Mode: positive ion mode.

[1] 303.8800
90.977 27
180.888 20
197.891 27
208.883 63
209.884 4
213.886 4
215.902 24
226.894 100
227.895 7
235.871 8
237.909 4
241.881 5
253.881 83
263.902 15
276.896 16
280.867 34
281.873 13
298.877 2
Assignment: Reads as inorganic or metal-containing ion. Retention 13.4 min.

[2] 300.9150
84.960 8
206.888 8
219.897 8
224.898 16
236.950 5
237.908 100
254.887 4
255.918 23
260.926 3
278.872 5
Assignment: Reads as inorganic or metal-containing ion. Retention 13.4 min.

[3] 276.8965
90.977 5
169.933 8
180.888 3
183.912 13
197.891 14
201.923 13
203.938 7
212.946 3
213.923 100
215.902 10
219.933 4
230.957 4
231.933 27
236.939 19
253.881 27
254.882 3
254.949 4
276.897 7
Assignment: Reads as inorganic or metal-containing ion. Retention 13.4 min.

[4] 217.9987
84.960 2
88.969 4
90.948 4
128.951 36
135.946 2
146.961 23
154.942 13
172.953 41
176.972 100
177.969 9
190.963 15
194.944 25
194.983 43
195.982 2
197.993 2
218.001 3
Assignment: Reads as inorganic or metal-containing ion. Retention 13.4 min.

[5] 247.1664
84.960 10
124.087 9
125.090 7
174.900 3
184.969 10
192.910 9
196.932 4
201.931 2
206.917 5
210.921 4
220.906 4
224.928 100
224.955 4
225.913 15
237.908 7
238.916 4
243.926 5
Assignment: Best ion formula, uncertain: C12H19N6+. This scan alone may not settle the call. Much of the strong signal is not assigned to this ion. Retention 13.4 min.

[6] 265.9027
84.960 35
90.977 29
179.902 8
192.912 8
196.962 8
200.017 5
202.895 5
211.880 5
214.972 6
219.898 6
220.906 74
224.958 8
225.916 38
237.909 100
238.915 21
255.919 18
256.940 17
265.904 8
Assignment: Reads as inorganic or metal-containing ion. Retention 13.4 min.

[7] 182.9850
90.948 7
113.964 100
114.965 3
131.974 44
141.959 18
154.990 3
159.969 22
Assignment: Reads as inorganic or metal-containing ion. Retention 13.4 min.

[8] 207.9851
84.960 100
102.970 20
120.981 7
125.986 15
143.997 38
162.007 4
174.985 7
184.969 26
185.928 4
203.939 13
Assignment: Reads as inorganic or metal-containing ion. Retention 13.5 min.

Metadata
Acquired on: Q Exactive
Run type: blank
Method: positive mode
Title: Marine DOM Hawaii K-Bay Survey
Keywords: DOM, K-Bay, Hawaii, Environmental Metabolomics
